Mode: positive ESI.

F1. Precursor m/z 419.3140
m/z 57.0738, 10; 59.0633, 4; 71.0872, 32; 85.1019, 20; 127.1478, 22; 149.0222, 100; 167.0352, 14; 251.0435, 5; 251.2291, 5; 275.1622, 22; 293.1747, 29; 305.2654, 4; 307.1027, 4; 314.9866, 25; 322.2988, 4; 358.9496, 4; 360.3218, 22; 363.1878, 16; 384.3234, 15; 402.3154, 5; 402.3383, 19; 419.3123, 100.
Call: By mass alone: 127.1478 C9H19+, 85.1019 C6H13+. Formula: undetermined. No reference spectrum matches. Elutes at 4.5 min.

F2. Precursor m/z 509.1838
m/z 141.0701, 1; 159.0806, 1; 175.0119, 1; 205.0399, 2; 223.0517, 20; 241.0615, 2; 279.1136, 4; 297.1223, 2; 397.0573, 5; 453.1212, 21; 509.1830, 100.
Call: Likely metal adduct ion. Elutes at 4.8 min.

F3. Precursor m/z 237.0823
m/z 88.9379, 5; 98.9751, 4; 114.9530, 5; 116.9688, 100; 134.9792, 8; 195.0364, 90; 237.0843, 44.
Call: Reads as calcium adduct ion (CaC8H21O3S+). Elutes at 5.1 min.

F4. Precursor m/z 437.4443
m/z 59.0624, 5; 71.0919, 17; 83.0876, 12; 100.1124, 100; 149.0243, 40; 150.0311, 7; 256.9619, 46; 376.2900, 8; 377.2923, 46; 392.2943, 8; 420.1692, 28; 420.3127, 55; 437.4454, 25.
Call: Likely formula C28H56N2O ([M+H]+, ion C28H57N2O+). Elutes at 4.7 min.

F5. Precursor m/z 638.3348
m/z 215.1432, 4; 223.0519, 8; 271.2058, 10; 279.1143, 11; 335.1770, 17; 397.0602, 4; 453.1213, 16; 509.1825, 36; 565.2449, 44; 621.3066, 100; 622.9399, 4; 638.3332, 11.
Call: Ion formula probably C33H54NO7P2+. This ion alone may not settle the call. Elutes at 4.9 min.

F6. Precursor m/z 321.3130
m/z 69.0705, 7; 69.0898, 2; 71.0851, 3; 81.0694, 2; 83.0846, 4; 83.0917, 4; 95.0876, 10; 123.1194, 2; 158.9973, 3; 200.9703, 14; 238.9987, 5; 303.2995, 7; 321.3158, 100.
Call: Ion formula probably C22H41O+. This scan alone may not settle the call. Elutes at 4.6 min.

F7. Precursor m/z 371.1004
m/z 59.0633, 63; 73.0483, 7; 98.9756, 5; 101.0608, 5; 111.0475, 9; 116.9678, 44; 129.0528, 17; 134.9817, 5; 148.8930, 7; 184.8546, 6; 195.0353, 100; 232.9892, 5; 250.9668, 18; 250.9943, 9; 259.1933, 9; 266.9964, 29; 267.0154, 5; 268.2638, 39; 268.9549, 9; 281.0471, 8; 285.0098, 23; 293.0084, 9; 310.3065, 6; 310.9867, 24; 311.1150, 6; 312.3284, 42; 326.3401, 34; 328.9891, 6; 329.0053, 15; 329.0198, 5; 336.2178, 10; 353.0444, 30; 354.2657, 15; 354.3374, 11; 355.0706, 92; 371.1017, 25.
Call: Likely siloxane background ion. Elutes at 4.5 min.

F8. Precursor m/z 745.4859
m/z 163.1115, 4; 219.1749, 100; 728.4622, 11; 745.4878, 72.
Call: [M+NH4]+ of C44H61N3O6; best candidate, uncertain: CC(C)(C)c1cc(Cn2c(=O)n(Cc3cc(C(C)(C)C)c(O)c(C(C)(C)C)c3)c(=O)n(Cc3cc(C(C)(C)C)c(O)c(C(C)(C)C)c3)c2=O)ccc1O. Elutes at 4.3 min.
Candidates for C44H61N3O6 [M+NH4]+, with the chance of each: CC(C)(C)c1cc(Cn2c(=O)n(Cc3cc(C(C)(C)C)c(O)c(C(C)(C)C)c3)c(=O)n(Cc3cc(C(C)(C)C)c(O)c(C(C)(C)C)c3)c2=O)ccc1O 67%; not listed 33%
Assigned peaks: m/z 219.1749 C15H23O+; m/z 728.4622 C44H62N3O6+ (NH3 lost); m/z 745.4878 C44H65N4O6+ (precursor)

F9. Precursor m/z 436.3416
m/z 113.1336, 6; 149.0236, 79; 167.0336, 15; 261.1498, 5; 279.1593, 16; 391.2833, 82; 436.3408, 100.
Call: Likely formula C26H42O4 ([M+NH4]+, ion C26H46NO4+). Elutes at 4.2 min.
Assigned peaks: m/z 113.1336 C8H17+; m/z 149.0236 C8H5O3+; m/z 167.0336 C8H7O4+; m/z 279.1593 C16H23O4+ (C10H23N lost); m/z 436.3408 C26H46NO4+ (precursor)

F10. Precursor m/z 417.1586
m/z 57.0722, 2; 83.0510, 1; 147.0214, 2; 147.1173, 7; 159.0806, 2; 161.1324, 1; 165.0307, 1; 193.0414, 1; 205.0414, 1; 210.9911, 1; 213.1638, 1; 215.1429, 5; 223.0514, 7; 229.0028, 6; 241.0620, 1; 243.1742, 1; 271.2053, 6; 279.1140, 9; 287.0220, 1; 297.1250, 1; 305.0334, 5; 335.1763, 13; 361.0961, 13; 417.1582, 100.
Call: [M+H]+ of C19H30O6P2; best candidate, uncertain: CC(C)(C)c1ccc(OP2OCC3(COP(O)OC3)CO2)c(C(C)(C)C)c1. Elutes at 4.7 min.
Candidates for C19H30O6P2 [M+H]+, with the chance of each: CC(C)(C)c1ccc(OP2OCC3(COP(O)OC3)CO2)c(C(C)(C)C)c1 53%; not listed 47%
Assigned peaks: m/z 147.0214 C5H8O3P+; m/z 147.1173 C11H15+; m/z 159.0806 C11H11O+; m/z 161.1324 C12H17+; m/z 213.1638 C16H21+; m/z 215.1429 C15H19O+; m/z 229.0028 C5H11O6P2+ (C14H20 lost); m/z 243.1742 C17H23O+ (C2H8O5P2 lost); m/z 305.0334 C11H15O6P2+ (C8H16 lost); m/z 335.1763 C19H28O3P+ (H3O3P lost); m/z 361.0961 C15H23O6P2+ (C4H8 lost); m/z 417.1582 C19H31O6P2+ (precursor)

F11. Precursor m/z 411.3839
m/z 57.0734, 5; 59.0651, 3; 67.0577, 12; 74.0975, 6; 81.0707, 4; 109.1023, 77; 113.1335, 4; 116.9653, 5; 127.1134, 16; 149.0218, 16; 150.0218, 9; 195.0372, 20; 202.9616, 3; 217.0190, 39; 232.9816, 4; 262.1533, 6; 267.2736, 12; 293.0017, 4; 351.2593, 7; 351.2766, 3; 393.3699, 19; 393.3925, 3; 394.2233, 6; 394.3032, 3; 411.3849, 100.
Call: Ion formula probably C26H51O3+. This scan alone may not settle the call. Elutes at 4.7 min.

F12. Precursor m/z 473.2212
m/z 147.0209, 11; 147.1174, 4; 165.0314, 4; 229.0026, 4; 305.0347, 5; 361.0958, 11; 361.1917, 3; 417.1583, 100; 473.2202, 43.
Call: Tentative formulas, best first: C23H39O6P2+ (94% of fragment height). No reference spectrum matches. Elutes at 4.7 min.

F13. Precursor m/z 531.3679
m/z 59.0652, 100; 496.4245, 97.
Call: Ion formula probably C31H52N2O3P+. This ion alone may not settle the call. Elutes at 4.8 min.

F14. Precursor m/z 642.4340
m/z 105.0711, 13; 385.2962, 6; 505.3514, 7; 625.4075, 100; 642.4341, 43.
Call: By mass alone: 105.0711 C8H9+. Tentative formulas, best first: C33H60N3O9+ (95% of fragment height); C31H65NO10P+ (95% of fragment height). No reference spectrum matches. Elutes at 5.0 min.

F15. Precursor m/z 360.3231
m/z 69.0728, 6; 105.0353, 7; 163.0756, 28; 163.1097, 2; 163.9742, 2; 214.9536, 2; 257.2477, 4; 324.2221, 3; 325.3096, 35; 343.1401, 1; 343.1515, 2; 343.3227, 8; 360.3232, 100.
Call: The ion is C22H43NNaO+. This ion alone may not settle the call. Elutes at 4.3 min.

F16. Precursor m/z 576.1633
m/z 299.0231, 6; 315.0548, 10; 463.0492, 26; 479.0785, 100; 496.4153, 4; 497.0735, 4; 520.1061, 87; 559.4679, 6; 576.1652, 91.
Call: Neutral losses: C4H8 to 520.1061. Tentative formulas, best first: C34H26NO8+ (76% of fragment height); C25H31NNaO13+ (81% of fragment height). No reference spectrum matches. Elutes at 4.7 min.

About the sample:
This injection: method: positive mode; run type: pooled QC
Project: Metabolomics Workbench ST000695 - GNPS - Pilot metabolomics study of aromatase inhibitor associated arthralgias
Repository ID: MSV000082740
